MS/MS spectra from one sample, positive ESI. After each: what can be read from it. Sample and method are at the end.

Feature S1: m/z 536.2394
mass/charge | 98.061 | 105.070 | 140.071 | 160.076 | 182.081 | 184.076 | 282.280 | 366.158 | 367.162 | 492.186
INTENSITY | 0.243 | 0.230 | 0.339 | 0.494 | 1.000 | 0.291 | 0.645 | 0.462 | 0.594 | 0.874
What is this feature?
Ion formula probably C29H34N3O7+. Another ion of the same compound would help confirm this. RT = 14.1 min

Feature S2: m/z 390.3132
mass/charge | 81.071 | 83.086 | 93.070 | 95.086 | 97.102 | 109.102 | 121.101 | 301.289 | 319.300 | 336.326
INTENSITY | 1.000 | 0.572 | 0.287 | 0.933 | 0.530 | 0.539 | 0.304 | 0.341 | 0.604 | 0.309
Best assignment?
Ion formula probably C23H45KNO+. Another ion of the same compound would help confirm this. RT = 14.1 min

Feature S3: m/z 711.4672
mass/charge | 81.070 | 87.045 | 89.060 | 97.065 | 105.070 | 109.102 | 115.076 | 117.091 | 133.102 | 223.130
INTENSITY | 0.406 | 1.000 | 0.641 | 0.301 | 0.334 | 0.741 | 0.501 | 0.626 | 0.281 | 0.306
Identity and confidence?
Small ions: 109.102 C8H13+, 89.060 C4H9O2+, 87.045 C4H7O2+. No confident formula. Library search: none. RT = 14.1 min

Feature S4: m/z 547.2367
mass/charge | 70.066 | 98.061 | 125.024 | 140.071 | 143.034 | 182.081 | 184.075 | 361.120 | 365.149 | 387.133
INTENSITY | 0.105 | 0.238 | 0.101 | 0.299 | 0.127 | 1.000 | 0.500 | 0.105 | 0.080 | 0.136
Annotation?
Small ions: 143.034 C6H7O4+, 140.071 C7H10NO2+, 98.061 C5H8NO+. No confident formula. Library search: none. RT = 14.2 min

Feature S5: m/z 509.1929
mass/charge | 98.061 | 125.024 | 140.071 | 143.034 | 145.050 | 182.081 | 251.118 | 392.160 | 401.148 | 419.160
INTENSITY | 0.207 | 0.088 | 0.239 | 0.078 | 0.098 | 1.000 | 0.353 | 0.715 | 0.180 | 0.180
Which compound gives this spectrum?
Small ions: 145.050 C6H9O4+, 140.071 C7H10NO2+, 98.061 C5H8NO+. No confident formula. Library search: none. RT = 14.2 min

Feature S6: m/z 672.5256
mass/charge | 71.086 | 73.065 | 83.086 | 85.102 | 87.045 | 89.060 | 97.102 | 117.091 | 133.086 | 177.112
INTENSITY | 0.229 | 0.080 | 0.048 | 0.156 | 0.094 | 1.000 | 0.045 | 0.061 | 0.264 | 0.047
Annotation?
[M+NH4]+ of C34H70O11; a weak lead is CCCCCCCCCCCCCCOCCOCCOCCOCCOCCOCCOCCOCCOCCOCCO or something close to it. Class: Organooxygen compounds. RT = 14.2 min.
Structure candidates for C34H70O11 [M+NH4]+, most likely first: CCCCCCCCCCCCCCOCCOCCOCCOCCOCCOCCOCCOCCOCCOCCO, p=0.59; other, p=0.41

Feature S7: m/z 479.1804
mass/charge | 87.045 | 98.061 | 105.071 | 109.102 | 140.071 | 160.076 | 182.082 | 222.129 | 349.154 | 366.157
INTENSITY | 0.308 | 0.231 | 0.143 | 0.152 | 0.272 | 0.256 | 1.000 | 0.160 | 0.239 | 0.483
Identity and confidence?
Small ions: 160.076 C10H10NO+, 140.071 C7H10NO2+, 87.045 C4H7O2+. No confident formula. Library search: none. RT = 14.2 min

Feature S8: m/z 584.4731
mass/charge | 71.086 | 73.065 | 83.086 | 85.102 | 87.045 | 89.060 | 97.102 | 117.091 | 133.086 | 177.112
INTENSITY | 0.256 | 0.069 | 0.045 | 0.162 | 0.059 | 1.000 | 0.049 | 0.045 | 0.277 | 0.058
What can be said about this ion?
[M+NH4]+ of C30H62O9; a weak lead is CCCCCCCCCCCCCCOCCOCCOCCOCCOCCOCCOCCOCCO or something close to it. RT = 14.2 min.
Structure candidates for C30H62O9 [M+NH4]+, most likely first: CCCCCCCCCCCCCCOCCOCCOCCOCCOCCOCCOCCOCCO, p=0.60; other, p=0.40

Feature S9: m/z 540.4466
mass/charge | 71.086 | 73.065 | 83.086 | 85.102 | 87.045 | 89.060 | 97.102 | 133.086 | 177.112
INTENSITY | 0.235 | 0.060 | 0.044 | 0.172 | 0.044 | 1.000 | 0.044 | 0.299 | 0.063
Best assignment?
Fragments: 85.102 C6H13+, 73.065 C4H9O+, 71.086 C5H11+. [M+NH4]+ of C28H58O8; a weak lead is CCCCCCCCCCCCCCOCCOCCOCCOCCOCCOCCOCCO or something close to it. Class: Organooxygen compounds. RT = 14.2 min.
Structure candidates for C28H58O8 [M+NH4]+, most likely first: CCCCCCCCCCCCCCOCCOCCOCCOCCOCCOCCOCCO, p=0.53; other, p=0.47

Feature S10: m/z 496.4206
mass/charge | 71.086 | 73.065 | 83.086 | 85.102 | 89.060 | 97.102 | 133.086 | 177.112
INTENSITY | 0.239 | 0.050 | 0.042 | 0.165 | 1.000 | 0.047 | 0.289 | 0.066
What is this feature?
[M+NH4]+ of C26H54O7; a weak lead is 3,6,9,12,15,18-Hexaoxadotriacontan-1-ol, CCCCCCCCCCCCCCOCCOCCOCCOCCOCCOCCO or something close to it. RT = 14.3 min.
Structure candidates for C26H54O7 [M+NH4]+, most likely first: 3,6,9,12,15,18-Hexaoxadotriacontan-1-ol, CCCCCCCCCCCCCCOCCOCCOCCOCCOCCOCCO, p=0.58; other, p=0.42

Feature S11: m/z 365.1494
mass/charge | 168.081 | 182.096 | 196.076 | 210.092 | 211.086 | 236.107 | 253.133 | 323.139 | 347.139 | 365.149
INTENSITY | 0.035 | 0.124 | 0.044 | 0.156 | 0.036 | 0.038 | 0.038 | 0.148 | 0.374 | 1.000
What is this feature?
Mass differences fit H2O to 347.139, C2H2O to 323.139, C5H7NO3 to 236.107. Fragment formulas: 347.139 C21H19N2O3+, 253.133 C16H17N2O+, 236.107 C16H14NO+, 210.092 C14H12NO+, 196.076 C13H10NO+, 182.096 C13H12N+. C21H21N2O4+; most likely C21H20N2O4 as [M+H]+. No structure assigned. RT = 14.3 min

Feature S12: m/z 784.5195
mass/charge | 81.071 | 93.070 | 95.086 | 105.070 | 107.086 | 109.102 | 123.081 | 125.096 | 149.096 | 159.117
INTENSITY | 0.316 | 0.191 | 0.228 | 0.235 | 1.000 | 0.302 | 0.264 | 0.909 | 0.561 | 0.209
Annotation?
[M+NH4]+ of C42H70O12; a weak lead is COC1CC(CC2CCC(C)C(C(C)C(=O)O)O2)OC2(OC(C)(C3CCC(C)(C4OC(C5OC(O)(COC(C)=O)C(C)CC5C)CC4C)O3)CC2C)C1C or something close to it. RT = 14.3 min.
Structure candidates for C42H70O12 [M+NH4]+, most likely first: COC1CC(CC2CCC(C)C(C(C)C(=O)O)O2)OC2(OC(C)(C3CCC(C)(C4OC(C5OC(O)(COC(C)=O)C(C)CC5C)CC4C)O3)CC2C)C1C, p=0.39; other, p=0.61

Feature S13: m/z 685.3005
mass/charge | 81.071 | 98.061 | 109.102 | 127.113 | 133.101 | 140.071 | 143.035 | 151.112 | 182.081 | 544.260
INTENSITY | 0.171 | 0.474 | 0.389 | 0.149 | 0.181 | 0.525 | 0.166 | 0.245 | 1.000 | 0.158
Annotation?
Small ions: 140.071 C7H10NO2+, 109.102 C8H13+, 98.061 C5H8NO+. No confident formula. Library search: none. RT = 14.3 min

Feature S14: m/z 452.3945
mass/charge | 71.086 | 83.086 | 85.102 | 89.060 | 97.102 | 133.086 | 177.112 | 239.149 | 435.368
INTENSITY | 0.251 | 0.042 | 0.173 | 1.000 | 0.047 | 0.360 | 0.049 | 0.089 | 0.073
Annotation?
Peaks explained: 435.368 C24H51O6+, 239.149 C10H23O6+, 85.102 C6H13+, 71.086 C5H11+. [M+NH4]+ of C24H50O6; a weak lead is CCCCCCCCCCCCCCOCCOCCOCCOCCOCCO or something close to it. RT = 14.3 min.
Structure candidates for C24H50O6 [M+NH4]+, most likely first: CCCCCCCCCCCCCCOCCOCCOCCOCCOCCO, p=0.66; other, p=0.34

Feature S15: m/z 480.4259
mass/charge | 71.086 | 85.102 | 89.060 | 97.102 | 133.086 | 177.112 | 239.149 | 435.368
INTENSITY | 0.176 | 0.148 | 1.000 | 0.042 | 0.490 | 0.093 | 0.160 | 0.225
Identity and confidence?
Mass differences fit C2H7N to 435.368. [M+NH4]+ of C26H54O6; a weak lead is 2-[2-[2-[2-(2-hexadecoxyethoxy)ethoxy]ethoxy]ethoxy]ethanol, CCCCCCCCCCCCCCCCOCCOCCOCCOCCOCCO or something close to it. RT = 14.3 min.
Structure candidates for C26H54O6 [M+NH4]+, most likely first: 2-[2-[2-[2-(2-hexadecoxyethoxy)ethoxy]ethoxy]ethoxy]ethanol, CCCCCCCCCCCCCCCCOCCOCCOCCOCCOCCO, p=0.57; other, p=0.43

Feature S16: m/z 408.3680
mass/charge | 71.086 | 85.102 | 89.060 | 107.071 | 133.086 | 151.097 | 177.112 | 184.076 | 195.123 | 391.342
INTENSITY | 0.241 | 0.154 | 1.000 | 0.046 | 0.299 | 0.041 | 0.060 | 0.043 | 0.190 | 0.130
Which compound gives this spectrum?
Mass differences fit NH3 to 391.342. [M+NH4]+ of C22H46O5; a weak lead is 2-[2-[2-(2-tetradecoxyethoxy)ethoxy]ethoxy]ethanol, CCCCCCCCCCCCCCOCCOCCOCCOCCO or something close to it. Class: Organooxygen compounds. RT = 14.3 min.
Structure candidates for C22H46O5 [M+NH4]+, most likely first: 2-[2-[2-(2-tetradecoxyethoxy)ethoxy]ethoxy]ethanol, CCCCCCCCCCCCCCOCCOCCOCCOCCO, p=0.63; other, p=0.37

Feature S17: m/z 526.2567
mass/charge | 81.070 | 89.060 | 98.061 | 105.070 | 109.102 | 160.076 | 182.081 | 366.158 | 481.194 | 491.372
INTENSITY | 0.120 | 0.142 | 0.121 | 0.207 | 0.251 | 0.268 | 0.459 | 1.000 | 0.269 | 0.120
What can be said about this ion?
Small ions: 109.102 C8H13+, 105.070 C8H9+, 89.060 C4H9O2+. No confident formula. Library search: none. RT = 14.4 min

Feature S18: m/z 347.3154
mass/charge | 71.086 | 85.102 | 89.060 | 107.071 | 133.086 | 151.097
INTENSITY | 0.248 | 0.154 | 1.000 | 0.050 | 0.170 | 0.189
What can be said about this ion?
Likely 2-[2-(2-tetradecoxyethoxy)ethoxy]ethanol, CCCCCCCCCCCCCCOCCOCCOCCO or a close isomer (C20H42O4, [M+H]+). RT = 14.4 min.
Structure candidates for C20H42O4 [M+H]+, most likely first: 2-[2-(2-tetradecoxyethoxy)ethoxy]ethanol, CCCCCCCCCCCCCCOCCOCCOCCO, p=0.70; other, p=0.30

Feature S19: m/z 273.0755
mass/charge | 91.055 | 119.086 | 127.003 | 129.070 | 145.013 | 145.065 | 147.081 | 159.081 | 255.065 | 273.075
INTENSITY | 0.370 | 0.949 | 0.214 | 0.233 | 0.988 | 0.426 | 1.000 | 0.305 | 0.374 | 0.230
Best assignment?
Mass differences fit H2O to 255.065. C15H13O5+; most likely C15H12O5 as [M+H]+. No structure assigned. RT = 14.4 min

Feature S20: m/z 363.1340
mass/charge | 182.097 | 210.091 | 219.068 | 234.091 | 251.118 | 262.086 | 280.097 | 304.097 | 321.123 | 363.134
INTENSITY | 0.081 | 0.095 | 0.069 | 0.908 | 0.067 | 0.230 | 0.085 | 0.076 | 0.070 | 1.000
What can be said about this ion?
Mass differences fit C5H7NO3 to 234.091. Fragment formulas: 280.097 C17H14NO3+, 262.086 C17H12NO2+, 234.091 C16H12NO+, 210.091 C14H12NO+. C21H19N2O4+; most likely C21H18N2O4 as [M+H]+. No structure assigned. RT = 14.4 min

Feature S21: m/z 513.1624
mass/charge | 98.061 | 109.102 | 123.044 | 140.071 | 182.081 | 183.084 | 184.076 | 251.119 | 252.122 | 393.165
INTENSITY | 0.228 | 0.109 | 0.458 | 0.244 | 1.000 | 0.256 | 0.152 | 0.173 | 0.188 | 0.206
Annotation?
Ion formula probably C27H26N2NaO7+. Another ion of the same compound would help confirm this. RT = 14.4 min

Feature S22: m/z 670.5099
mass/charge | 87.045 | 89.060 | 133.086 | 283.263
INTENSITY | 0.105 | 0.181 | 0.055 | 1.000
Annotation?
Fragments: 283.263 C18H35O2+, 133.086 C6H13O3+, 89.060 C4H9O2+, 87.045 C4H7O2+. Likely CCCCCCCCCCCCCCCC(=O)OCCOCCOCCOCCOCCOCCOCCOCCOCCO or a close isomer (C34H68O11, [M+NH4]+). Class: Fatty Acyls. RT = 14.5 min.
Structure candidates for C34H68O11 [M+NH4]+, most likely first: CCCCCCCCCCCCCCCC(=O)OCCOCCOCCOCCOCCOCCOCCOCCOCCO, p=0.73; other, p=0.27

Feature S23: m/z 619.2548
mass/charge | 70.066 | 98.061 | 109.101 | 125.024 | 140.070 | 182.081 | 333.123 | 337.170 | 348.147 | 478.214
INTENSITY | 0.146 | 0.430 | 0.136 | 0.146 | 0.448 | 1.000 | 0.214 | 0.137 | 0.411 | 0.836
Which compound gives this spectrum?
Small ions: 125.024 C6H5O3+, 109.101 C8H13+, 98.061 C5H8NO+. No confident formula. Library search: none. RT = 14.5 min

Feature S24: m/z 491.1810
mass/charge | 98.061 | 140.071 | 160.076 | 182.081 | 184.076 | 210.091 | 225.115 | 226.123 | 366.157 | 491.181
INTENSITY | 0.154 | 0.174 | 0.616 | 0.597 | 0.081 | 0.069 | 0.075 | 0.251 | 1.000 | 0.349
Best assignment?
C27H27N2O7+; most likely C27H26N2O7 as [M+H]+. No structure assigned. RT = 14.5 min

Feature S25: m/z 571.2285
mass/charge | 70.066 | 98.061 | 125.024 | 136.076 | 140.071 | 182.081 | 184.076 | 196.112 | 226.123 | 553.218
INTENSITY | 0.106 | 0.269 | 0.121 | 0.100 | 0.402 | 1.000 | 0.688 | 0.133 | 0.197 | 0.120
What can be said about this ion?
Mass differences fit H2O to 553.218. Candidate ion formulas, none certain: C29H35N2O10+ (93% of fragment height). If right, neutral C29H34N2O10, [M+H]+. If C29H35N2O10+: main product ions: 184.076 C12H10NO+, 182.081 C9H12NO3+, 140.071 C7H10NO2+, 98.061 C5H8NO+. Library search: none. RT = 14.5 min

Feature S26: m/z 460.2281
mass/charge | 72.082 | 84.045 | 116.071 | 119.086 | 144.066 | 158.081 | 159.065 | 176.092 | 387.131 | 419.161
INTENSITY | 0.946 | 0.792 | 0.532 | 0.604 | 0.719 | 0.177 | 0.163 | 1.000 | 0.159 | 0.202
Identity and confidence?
Small ions: 144.066 C6H10NO3+, 119.086 C9H11+, 84.045 C4H6NO+. No confident formula. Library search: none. RT = 14.5 min

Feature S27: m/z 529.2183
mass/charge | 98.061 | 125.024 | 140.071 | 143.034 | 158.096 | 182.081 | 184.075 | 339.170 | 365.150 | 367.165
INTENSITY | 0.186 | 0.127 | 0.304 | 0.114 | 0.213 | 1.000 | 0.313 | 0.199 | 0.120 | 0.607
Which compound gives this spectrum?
Small ions: 143.034 C6H7O4+, 140.071 C7H10NO2+, 98.061 C5H8NO+. No confident formula. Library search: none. RT = 14.5 min

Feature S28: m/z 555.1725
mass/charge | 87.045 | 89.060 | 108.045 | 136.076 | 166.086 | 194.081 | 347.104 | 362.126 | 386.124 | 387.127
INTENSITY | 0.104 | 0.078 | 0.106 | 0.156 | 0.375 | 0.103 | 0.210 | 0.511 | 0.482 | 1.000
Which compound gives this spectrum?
Small ions: 136.076 C8H10NO+, 108.045 C6H6NO+, 87.045 C4H7O2+. Candidate ion formulas, none certain: C26H27N4O10+ (84% of fragment height). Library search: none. RT = 14.5 min

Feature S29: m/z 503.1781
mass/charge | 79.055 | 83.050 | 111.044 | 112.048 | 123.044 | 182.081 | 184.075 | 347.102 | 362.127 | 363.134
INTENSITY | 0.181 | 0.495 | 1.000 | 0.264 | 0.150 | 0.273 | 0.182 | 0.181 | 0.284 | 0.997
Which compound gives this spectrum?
Small ions: 111.044 C6H7O2+, 83.050 C5H7O+, 79.055 C6H7+. No confident formula. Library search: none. RT = 14.6 min

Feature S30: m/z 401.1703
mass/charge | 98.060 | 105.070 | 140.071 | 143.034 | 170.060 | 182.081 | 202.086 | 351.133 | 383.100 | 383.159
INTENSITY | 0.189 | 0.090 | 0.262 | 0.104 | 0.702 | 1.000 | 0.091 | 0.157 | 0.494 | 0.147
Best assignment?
Ion formula probably C21H25N2O6+. Another ion of the same compound would help confirm this. RT = 14.6 min

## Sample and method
Species named by the depositors: Streptomyces
Acquired on: Q Exactive
Study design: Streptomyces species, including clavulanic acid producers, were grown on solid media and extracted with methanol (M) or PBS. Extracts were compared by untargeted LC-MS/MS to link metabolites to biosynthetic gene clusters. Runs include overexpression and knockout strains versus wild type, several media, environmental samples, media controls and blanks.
Genotype: wild type
Extract: methanol
Project: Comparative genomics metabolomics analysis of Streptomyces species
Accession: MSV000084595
